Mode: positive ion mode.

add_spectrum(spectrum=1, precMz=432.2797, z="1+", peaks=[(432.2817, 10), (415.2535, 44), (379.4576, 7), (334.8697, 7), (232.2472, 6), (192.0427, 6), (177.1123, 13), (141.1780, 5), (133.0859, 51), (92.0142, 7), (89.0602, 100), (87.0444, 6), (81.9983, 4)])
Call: Likely Nonaethylene glycol, OCCOCCOCCOCCOCCOCCOCCOCCOCCO (C18H38O10, [M+NH4]+). Eluted at 9.1 min.
Ranked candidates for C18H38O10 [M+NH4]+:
Nonaethylene glycol, OCCOCCOCCOCCOCCOCCOCCOCCOCCO 0.86
something else 0.14
Assigned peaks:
87.0444 C4H7O2+
89.0602 C4H9O2+ (*CCOCCO)
133.0859 C6H13O3+ (*CCOCCOCCO)
177.1123 C8H17O4+ (*CCOCCOCCOCCO)
415.2535 C18H39O10+ (NH3 lost)
432.2817 C18H42NO10+ precursor

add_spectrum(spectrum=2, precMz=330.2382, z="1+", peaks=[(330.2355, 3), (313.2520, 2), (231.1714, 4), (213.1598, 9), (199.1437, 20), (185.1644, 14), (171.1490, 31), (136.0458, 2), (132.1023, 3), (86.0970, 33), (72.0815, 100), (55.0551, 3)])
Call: Ion C16H32N3O4+, likely [M+H]+ of C16H31N3O4; structure open. Eluted at 9.1 min.
Ranked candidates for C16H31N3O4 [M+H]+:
Val-Val-Leu, CC(C)CC(NC(=O)C(NC(=O)C(N)C(C)C)C(C)C)C(=O)O 0.29
Val-Val-Ile, CCC(C)C(NC(=O)C(NC(=O)C(N)C(C)C)C(C)C)C(=O)O 0.18
something else 0.53
Assigned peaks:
72.0815 C4H10N+
86.0970 C5H12N+
171.1490 C9H19N2O+
185.1644 C10H21N2O+
199.1437 C10H19N2O2+
213.1598 C11H21N2O2+
231.1714 C11H23N2O3+ (C5H9NO lost)

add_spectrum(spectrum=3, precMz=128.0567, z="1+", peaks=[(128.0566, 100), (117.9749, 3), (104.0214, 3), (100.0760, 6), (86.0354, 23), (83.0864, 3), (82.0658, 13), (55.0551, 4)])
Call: Ion C3H6N5O+, likely [M+H]+ of C3H5N5O; structure open. Eluted at 8.9 min.

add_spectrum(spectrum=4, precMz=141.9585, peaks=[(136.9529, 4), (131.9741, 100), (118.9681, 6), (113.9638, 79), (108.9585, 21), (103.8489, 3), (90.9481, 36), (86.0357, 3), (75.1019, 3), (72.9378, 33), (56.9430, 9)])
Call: Reads as inorganic or metal-containing ion. Eluted at 8.7 min.

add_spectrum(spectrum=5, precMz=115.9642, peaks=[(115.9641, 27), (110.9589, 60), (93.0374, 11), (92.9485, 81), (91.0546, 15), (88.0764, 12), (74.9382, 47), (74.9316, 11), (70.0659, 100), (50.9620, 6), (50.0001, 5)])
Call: Reads as inorganic or metal-containing ion. Eluted at 8.7 min.

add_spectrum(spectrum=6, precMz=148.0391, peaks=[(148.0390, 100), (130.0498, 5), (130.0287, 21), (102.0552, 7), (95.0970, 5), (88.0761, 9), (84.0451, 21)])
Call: Ion C8H6NO2+, likely [M+H]+ of C8H5NO2; structure open. Eluted at 9.0 min.

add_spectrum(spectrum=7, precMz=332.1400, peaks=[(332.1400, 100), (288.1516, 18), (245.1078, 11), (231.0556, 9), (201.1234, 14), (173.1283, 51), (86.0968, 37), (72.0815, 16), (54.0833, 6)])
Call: Ion C17H19FN3O3+, likely [M+H]+ of C17H18FN3O3; structure open. Likely class: Quinolines and derivatives. Eluted at 9.1 min.
Assigned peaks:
72.0815 C4H10N+
86.0968 C5H12N+
245.1078 C17H13N2+ (H6FNO3 lost)
288.1516 C16H19FN3O+ (CO2 lost)
332.1400 C17H19FN3O3+ precursor

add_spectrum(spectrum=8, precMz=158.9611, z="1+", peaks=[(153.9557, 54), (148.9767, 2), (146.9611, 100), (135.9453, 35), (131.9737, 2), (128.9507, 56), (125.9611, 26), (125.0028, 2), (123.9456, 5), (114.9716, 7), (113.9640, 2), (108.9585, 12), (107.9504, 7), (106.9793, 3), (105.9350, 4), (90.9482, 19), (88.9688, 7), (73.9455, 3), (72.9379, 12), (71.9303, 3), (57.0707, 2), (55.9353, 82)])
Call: Reads as inorganic or metal-containing ion. Eluted at 8.7 min.

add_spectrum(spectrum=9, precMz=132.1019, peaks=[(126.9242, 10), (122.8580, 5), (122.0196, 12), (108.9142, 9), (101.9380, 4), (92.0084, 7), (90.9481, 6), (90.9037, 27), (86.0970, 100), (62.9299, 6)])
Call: [M+H]+ of C6H13NO2; a weak lead is Leucine, CC(C)CC(N)C(=O)O or something close to it. Likely class: Carboxylic acids and derivatives. Eluted at 9.0 min.
Ranked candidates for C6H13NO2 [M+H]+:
Leucine, CC(C)CC(N)C(=O)O 0.56
Isoleucine, CCC(C)C(N)C(=O)O 0.10
something else 0.34
Assigned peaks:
86.0970 C5H12N+ (CH2O2 lost)

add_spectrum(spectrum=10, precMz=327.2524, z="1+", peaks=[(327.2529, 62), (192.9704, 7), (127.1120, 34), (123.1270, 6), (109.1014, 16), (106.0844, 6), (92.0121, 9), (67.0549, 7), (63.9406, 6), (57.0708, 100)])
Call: Ion formula probably C19H35O4+. Eluted at 9.0 min.
Assigned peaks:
57.0708 C4H9+
67.0549 C5H7+
109.1014 C8H13+
127.1120 C8H15O+
327.2529 C19H35O4+ precursor

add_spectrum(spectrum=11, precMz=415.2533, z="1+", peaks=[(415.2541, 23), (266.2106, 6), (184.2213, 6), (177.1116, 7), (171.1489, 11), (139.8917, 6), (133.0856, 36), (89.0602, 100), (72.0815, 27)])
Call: Likely Nonaethylene glycol, OCCOCCOCCOCCOCCOCCOCCOCCOCCO (C18H38O10, [M+H]+). This scan alone may not settle the call. Eluted at 9.1 min.
Ranked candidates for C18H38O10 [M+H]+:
Nonaethylene glycol, OCCOCCOCCOCCOCCOCCOCCOCCOCCO 0.77
OCCOCCOCCOCC(COCCO)COCCOCCOCCO 0.05
something else 0.18
Assigned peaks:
89.0602 C4H9O2+ (*CCOCCO)
133.0856 C6H13O3+ (*CCOCCOCCO)
177.1116 C8H17O4+ (*CCOCCOCCOCCO)
415.2541 C18H39O10+ precursor

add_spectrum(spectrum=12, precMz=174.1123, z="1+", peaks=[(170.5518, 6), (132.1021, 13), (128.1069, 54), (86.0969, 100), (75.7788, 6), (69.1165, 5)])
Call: [M+H]+ of C8H15NO3; a weak lead is N-acetyl-l-leucine, CC(=O)NC(CC(C)C)C(=O)O or something close to it. Likely class: Carboxylic acids and derivatives. Eluted at 9.2 min.
Ranked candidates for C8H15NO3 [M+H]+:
N-acetyl-l-leucine, CC(=O)NC(CC(C)C)C(=O)O 0.63
N-Acetyl-allo-isoleucine, CCC(C)C(NC(C)=O)C(=O)O 0.06
N-acetyl-d-norleucine, CCCCC(NC(C)=O)C(=O)O 0.06
something else 0.25
Assigned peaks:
86.0969 C5H12N+ (C3H4O3 lost)
128.1069 C7H14NO+ (CH2O2 lost)
132.1021 C6H14NO2+ (C2H2O lost)

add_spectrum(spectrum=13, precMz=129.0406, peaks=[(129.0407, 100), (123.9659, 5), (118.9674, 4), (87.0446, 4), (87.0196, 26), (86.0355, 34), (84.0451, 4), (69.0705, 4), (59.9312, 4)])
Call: [M+H]+ of C3H4N4O2; a weak lead is Terbuthylazine-TP MT24 (LM1), Nc1nc(O)nc(O)n1 or something close to it. Eluted at 9.2 min.
Ranked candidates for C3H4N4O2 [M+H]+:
Terbuthylazine-TP MT24 (LM1), Nc1nc(O)nc(O)n1 0.29
N=c1nc(O)ncn1O (in silico) 0.03
something else 0.68
Assigned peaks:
87.0196 C2H3N2O2+ (CH2N2 lost)
129.0407 C3H5N4O2+ precursor

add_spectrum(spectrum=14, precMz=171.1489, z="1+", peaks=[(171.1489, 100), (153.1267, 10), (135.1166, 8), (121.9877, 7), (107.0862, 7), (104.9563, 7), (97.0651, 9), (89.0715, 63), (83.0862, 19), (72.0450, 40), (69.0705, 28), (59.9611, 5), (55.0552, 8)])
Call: [M+H]+ of C9H18N2O; best candidate, uncertain: 3-Cyclohexyl-1,1-dimethylurea, CN(C)C(=O)NC1CCCCC1. Eluted at 9.1 min.
Ranked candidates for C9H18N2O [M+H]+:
3-Cyclohexyl-1,1-dimethylurea, CN(C)C(=O)NC1CCCCC1 0.60
something else 0.40
Assigned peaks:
55.0552 C4H7+
69.0705 C5H9+
72.0450 C3H6NO+ (C6H13N lost)
83.0862 C6H11+ (C3H8N2O lost)
89.0715 C3H9N2O+ (C6H10 lost)
97.0651 C6H9O+ (C3H10N2 lost)
107.0862 C8H11+ (CH8N2O lost)
171.1489 C9H19N2O+ precursor

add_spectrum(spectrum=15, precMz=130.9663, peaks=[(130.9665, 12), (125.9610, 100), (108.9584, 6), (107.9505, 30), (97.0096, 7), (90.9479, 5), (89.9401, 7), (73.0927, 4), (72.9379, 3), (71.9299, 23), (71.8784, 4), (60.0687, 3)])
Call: Reads as inorganic or metal-containing ion. Eluted at 9.1 min.

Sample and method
Instrument: Q Exactive
Material: sewage sludge
Method: iterative inclusion list acquisition
Data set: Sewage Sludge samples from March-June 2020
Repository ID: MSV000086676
